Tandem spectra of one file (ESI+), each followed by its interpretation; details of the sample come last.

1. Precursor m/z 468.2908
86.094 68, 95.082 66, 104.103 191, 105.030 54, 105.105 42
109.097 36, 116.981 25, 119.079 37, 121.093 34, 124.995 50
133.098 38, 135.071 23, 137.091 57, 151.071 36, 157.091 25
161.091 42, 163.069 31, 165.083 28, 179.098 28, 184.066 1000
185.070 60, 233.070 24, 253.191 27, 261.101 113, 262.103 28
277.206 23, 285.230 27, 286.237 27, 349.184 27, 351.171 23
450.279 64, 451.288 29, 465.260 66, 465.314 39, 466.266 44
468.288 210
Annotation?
Small ions: 86.094 C5H12N+. Formula candidates: C24H42N3O4S+ (69% of fragment height). tR 356 s.

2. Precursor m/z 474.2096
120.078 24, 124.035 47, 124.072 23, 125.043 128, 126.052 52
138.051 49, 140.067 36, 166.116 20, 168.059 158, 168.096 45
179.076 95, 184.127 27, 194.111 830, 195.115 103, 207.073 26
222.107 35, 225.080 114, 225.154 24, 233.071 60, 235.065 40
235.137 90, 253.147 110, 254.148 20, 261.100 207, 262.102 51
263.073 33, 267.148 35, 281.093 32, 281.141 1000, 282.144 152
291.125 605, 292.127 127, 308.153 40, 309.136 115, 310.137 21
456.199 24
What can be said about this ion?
Formula candidates: C20H32N3O10+ (96% of fragment height). tR 285 s.

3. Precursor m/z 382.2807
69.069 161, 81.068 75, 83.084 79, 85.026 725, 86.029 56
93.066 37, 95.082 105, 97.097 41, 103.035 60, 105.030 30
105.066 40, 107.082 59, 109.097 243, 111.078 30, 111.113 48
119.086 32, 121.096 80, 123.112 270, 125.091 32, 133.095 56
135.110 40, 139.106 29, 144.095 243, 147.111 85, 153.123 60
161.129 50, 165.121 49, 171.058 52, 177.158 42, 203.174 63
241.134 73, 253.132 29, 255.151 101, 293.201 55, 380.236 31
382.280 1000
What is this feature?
Small ions: 83.084 C6H11+, 69.069 C5H9+. tR 344 s.

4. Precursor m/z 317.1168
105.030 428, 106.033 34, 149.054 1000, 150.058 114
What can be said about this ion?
Formula candidates: C13H21N2O5S+ (100% of fragment height). tR 361 s.

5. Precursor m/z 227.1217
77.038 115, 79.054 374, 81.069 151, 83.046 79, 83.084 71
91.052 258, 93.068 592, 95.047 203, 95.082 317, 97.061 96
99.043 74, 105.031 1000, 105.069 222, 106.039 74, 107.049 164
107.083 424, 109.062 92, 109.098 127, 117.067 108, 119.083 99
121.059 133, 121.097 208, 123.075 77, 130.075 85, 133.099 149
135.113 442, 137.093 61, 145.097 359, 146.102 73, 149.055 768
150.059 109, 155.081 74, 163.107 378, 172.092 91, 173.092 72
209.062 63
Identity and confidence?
Small ions: 83.084 C6H11+. tR 250 s.

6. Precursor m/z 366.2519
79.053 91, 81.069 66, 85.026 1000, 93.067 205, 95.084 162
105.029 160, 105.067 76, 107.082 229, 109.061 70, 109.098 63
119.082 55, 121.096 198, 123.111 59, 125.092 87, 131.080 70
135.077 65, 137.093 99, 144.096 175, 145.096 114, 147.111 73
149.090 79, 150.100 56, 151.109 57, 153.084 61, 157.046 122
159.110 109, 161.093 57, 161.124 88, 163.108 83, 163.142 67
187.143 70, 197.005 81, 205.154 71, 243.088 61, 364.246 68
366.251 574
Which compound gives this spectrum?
Small ions: 149.090 C5H13N2O3+, 147.111 C6H15N2O2+. tR 320 s.

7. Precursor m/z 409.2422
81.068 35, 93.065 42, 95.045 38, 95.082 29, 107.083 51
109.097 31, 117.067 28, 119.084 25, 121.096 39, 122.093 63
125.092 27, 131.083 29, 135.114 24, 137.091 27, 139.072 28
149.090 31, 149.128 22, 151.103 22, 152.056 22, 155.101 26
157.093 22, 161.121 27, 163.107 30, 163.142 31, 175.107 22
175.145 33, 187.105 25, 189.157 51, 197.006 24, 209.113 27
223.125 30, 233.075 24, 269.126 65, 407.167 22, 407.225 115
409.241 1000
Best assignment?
Small ions: 163.142 C7H19N2O2+, 149.090 C5H13N2O3+. tR 332 s.

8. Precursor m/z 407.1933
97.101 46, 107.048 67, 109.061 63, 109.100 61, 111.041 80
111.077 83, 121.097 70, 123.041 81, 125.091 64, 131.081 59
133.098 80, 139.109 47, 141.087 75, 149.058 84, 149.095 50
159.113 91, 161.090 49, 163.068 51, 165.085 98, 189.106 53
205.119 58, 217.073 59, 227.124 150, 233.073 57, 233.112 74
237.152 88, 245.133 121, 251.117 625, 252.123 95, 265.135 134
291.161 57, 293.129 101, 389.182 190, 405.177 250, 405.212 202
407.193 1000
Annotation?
Neutral losses: H2O to 389.182. Small ions: 161.090 C6H13N2O3+, 97.101 C7H13+. tR 252 s.

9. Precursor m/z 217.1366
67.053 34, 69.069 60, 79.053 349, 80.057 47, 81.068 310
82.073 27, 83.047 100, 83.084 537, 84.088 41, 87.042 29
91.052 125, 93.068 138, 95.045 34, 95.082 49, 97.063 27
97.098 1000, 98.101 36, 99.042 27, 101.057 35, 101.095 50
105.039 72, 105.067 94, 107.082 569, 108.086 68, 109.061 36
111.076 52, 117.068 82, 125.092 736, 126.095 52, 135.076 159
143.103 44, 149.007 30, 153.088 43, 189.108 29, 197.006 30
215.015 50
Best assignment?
Small ions: 83.084 C6H11+, 69.069 C5H9+. tR 289 s.

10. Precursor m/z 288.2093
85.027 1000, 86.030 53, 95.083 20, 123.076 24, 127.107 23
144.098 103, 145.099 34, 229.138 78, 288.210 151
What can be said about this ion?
Formula candidates: C15H31NO2P+ (35% of fragment height). tR 251 s.

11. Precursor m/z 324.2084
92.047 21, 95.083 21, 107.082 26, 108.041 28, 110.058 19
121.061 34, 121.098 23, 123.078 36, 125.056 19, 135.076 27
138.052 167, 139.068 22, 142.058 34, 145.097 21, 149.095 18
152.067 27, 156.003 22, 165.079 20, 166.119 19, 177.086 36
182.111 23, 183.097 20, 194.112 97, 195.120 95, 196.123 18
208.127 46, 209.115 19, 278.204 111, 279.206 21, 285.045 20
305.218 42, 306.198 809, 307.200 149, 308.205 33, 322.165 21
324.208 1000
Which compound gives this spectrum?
Neutral losses: H2O to 306.198, CH2O2 to 278.204. tR 258 s.

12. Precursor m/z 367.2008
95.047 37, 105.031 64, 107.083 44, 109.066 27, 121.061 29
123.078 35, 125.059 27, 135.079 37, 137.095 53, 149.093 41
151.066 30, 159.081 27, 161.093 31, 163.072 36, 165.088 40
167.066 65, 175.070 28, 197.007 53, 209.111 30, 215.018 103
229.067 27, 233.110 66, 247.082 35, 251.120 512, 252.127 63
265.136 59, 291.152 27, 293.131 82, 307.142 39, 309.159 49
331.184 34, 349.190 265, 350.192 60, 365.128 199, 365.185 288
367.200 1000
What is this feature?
Neutral losses: H2O to 349.190. Formula candidates: C14H31N4O5S+ (83% of fragment height). tR 230 s.

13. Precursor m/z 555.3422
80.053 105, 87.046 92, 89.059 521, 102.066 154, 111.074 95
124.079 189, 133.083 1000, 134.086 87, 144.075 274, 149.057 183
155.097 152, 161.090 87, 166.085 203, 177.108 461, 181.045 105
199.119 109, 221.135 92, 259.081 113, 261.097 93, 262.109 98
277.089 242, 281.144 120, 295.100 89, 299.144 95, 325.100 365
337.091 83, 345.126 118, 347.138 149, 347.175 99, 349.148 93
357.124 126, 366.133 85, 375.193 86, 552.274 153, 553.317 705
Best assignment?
Best ion formula, uncertain: C32H47N2O6+. This ion alone may not settle the call. tR 240 s.

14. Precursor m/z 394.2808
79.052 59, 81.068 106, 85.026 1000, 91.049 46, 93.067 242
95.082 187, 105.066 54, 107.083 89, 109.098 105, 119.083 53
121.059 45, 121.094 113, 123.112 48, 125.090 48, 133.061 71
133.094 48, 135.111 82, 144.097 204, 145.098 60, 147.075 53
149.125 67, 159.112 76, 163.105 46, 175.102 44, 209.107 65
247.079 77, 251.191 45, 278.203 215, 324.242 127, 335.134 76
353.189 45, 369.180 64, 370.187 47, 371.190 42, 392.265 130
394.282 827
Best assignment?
Small ions: 147.075 C5H11N2O3+, 135.111 C5H15N2O2+. tR 354 s.

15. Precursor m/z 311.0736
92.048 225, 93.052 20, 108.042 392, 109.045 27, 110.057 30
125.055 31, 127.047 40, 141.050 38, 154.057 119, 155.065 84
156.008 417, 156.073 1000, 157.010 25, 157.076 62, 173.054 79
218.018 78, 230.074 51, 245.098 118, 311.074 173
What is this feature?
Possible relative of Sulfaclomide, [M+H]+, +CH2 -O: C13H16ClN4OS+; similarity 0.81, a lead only. tR 232 s.

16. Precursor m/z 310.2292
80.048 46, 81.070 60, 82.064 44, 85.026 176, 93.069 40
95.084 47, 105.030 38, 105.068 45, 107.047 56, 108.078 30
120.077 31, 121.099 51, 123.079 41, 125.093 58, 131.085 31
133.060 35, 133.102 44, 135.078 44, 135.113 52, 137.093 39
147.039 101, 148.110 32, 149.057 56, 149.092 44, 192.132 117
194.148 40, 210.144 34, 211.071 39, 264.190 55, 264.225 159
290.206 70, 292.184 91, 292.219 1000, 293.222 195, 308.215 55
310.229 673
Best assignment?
Neutral losses: H2O to 292.219, CH2O2 to 264.225. tR 250 s.

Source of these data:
Source: Homo sapiens
Mass spectrometer: maXis
Study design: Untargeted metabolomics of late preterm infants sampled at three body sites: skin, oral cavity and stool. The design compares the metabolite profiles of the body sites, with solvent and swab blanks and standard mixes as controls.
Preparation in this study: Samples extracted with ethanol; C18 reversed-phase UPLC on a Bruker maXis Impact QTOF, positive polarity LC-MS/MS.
Method: C18 RP-UPLC maXis Impact positive mode
Material: feces
Clinical group: healthy late preterm infant
MassIVE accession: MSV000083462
